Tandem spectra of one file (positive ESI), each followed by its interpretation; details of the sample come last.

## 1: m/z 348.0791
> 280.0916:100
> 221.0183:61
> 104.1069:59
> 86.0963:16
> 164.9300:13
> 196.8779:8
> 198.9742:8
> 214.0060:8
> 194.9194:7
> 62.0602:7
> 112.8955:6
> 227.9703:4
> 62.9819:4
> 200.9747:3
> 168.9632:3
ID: Small ions: 104.1069 C5H14NO+, 86.0963 C5H12N+, 62.0602 C2H8NO+. Commonly read as 104.1069 (choline), 86.0963 (leucine or isoleucine immonium), though other structures fit. Observed at 0.3 min.

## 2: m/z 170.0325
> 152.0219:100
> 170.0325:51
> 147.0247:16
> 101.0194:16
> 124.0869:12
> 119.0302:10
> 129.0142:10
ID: Likely Creatine, CN(CC(=O)O)C(=N)N (C4H9N3O2, [M+K]+). This ion alone may not settle the call. Confidence 0.81. Observed at 0.3 min.
Peaks: 170.0325: precursor | 152.0219: C4H7KN3O+ (H2O lost)

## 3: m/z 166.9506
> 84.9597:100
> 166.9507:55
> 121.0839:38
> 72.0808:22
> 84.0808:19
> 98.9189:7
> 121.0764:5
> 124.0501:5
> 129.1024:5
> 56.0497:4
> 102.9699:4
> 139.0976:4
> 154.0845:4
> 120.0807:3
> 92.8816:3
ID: No confident match or formula. Observed at 0.3 min.

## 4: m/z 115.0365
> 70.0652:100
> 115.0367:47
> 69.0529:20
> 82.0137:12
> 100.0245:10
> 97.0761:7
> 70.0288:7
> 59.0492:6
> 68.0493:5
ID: Small ions: 70.0288 C3H4NO+, 59.0492 C3H7O+. Observed at 0.3 min.

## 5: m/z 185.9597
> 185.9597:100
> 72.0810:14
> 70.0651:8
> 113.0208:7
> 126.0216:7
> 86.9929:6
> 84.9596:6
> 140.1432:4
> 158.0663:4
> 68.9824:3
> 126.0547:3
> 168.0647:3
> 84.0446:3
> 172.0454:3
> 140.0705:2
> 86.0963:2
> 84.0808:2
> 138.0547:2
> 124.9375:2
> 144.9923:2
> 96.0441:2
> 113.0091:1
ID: No confident match or formula. Observed at 0.3 min.

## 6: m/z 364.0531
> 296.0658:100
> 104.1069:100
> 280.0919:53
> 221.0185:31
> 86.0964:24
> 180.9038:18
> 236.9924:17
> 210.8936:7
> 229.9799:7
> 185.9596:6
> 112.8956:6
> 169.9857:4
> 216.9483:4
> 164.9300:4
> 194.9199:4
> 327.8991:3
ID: Small ions: 104.1069 C5H14NO+, 86.0964 C5H12N+. Commonly read as 104.1069 (choline), 86.0964 (leucine or isoleucine immonium), though other structures fit. Observed at 0.3 min.

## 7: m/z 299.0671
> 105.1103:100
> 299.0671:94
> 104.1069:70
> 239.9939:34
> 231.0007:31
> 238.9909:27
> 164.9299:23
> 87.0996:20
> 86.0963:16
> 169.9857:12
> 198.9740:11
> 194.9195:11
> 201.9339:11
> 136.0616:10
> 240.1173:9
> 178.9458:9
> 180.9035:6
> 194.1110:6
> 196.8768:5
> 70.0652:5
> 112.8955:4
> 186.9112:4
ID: Neutral losses: C3H9N to 239.9939. Small ions: 136.0616 C5H6N5+, 86.0963 C5H12N+. Commonly read as 86.0963 (leucine or isoleucine immonium), though other structures fit. Observed at 0.3 min.

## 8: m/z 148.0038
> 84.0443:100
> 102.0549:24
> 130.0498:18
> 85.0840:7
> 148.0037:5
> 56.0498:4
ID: Composition C2H7NNaO3S+; not identified further. This ion alone may not settle the call. Much of the strong signal is not assigned to this ion. Observed at 0.3 min.

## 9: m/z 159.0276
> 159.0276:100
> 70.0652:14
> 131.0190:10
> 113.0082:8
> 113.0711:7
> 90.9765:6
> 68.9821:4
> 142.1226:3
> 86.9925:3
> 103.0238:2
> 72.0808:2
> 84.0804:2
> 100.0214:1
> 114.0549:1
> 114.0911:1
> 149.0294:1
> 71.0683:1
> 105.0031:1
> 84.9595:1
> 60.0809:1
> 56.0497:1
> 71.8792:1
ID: Not annotated. Observed at 0.3 min.

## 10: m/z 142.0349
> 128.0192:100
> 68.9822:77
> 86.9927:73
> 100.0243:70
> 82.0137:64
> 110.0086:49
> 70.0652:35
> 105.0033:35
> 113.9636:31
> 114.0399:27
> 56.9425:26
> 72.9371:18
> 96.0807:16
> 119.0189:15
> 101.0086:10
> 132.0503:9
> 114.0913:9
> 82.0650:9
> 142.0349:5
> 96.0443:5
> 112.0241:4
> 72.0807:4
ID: Neutral losses: CO to 114.0399, CH4O to 110.0086, C2H2O to 100.0243, C2H4O2 to 82.0137. Observed at 0.3 min.

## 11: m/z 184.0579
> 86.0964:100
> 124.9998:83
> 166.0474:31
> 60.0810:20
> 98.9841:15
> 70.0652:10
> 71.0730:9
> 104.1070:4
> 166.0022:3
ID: Ion formula probably C6H11NNaO4+. Observed at 0.3 min.

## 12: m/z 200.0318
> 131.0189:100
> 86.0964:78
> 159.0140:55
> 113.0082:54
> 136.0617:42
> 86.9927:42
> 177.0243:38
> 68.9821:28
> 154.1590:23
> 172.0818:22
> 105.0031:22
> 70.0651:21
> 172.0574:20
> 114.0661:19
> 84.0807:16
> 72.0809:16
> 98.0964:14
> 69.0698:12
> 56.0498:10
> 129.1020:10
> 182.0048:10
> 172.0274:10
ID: Composition C6H11KNO4+; not identified further. This ion alone may not settle the call. Much of the strong signal is not assigned to this ion. Observed at 0.3 min.

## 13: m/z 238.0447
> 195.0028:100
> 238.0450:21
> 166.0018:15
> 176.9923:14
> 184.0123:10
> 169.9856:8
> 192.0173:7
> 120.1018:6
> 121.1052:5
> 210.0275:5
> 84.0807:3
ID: Tentatively glycerol-3-phosphoethanolamine, NCCOP(=O)(O)OCC(O)CO (C5H14NO6P, [M+Na]+). Confidence 0.58. Observed at 0.3 min.
Peaks: 238.0450: precursor | 195.0028: C3H9NaO6P+ (C2H5N lost) | 176.9923: C3H7NaO5P+ (C2H7NO lost) | 120.1018: C5H14NO2+
Candidates for C5H14NO6P [M+Na]+, with the chance of each: glycerol-3-phosphoethanolamine, NCCOP(=O)(O)OCC(O)CO (0.58) | something else (0.42)

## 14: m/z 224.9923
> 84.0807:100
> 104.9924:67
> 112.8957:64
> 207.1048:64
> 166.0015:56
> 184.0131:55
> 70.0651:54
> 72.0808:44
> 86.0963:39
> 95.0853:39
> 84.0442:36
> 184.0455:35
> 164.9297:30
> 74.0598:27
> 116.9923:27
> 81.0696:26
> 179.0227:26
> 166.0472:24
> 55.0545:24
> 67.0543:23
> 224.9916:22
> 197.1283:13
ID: Not annotated. Observed at 0.4 min.

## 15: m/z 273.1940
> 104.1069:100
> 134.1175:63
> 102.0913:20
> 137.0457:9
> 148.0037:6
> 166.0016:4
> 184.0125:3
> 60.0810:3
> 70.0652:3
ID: Small ions: 134.1175 C6H16NO2+, 104.1069 C5H14NO+, 102.0913 C5H12NO+. Commonly read as 104.1069 (choline), though other structures fit. Observed at 0.4 min.

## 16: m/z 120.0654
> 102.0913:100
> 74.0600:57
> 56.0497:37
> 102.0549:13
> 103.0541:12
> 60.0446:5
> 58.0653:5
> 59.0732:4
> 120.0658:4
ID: Likely threonine, CC(O)C(N)C(=O)O (C4H9NO3, [M+H]+). Observed at 0.4 min.

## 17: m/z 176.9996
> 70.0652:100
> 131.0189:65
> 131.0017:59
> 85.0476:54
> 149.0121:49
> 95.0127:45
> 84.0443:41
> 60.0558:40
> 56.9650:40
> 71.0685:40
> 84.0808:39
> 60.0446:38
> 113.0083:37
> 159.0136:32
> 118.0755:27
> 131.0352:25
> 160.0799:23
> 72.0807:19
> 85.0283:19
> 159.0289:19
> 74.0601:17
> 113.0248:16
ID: No annotation. Observed at 0.4 min.

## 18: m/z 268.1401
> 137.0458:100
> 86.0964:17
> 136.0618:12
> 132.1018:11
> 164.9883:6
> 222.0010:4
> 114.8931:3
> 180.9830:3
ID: C11H18N5O3+; most likely C11H17N5O3 as [M+H]+. No structure assigned. Likely class: Carboxylic acids and derivatives. Confidence 0.89. Observed at 0.4 min.
Peaks: 137.0458: C5H5N4O+ | 136.0618: C5H6N5+ | 132.1018: C6H14NO2+ | 86.0964: C5H12N+

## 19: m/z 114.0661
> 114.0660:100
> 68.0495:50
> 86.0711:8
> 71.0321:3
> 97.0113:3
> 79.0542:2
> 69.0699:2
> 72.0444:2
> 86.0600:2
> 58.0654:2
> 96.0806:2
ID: Composition C4H8N3O+; not identified further. Observed at 0.4 min.

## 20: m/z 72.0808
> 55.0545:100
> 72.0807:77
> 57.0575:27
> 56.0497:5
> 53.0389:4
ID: Composition C4H10N+; not identified further. May be an in-source fragment. Confidence 1.00. Observed at 0.4 min.
Peaks: 72.0807: precursor | 56.0497: C3H6N+ (CH4 lost) | 55.0545: C4H7+ (NH3 lost)

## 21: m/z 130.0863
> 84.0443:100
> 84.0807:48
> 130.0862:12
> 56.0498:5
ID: Tentatively Pipecolic acid, O=C(O)C1CCCCN1 (C6H11NO2, [M+H]+). Confidence 0.69. Observed at 0.4 min.
Peaks: 130.0862: precursor | 84.0807: C5H10N+ (CH2O2 lost) | 84.0443: C4H6NO+ (C2H6O lost) | 56.0498: C3H6N+ (C3H6O2 lost)
Candidates for C6H11NO2 [M+H]+, with the chance of each: Pipecolic acid, O=C(O)C1CCCCN1 (0.69) | something else (0.31)

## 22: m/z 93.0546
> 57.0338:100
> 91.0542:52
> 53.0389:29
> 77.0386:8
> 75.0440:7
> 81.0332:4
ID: Likely Glycerol, OCC(O)CO (C3H8O3, [M+H]+). Likely class: Organooxygen compounds. Confidence 0.75. Observed at 0.5 min.
Peaks: 75.0440: C3H7O2+ (H2O lost) | 57.0338: C3H5O+ (2 H2O lost)
Candidates for C3H8O3 [M+H]+, with the chance of each: Glycerol, OCC(O)CO (0.75) | something else (0.25)

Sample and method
Source: Mus musculus
MS platform: Q Exactive
Preparation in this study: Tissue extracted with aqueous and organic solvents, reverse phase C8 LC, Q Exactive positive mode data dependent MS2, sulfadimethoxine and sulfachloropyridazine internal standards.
Treatment: Trypanosoma cruzi infection
Setting: ileum
Distance from anus: 15 cm
Material: small intestine tissue
Method: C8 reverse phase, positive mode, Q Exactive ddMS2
Health: Chagas disease
Time: 89 days post infection
Study: Mice GIMap Small-Intestine Positive
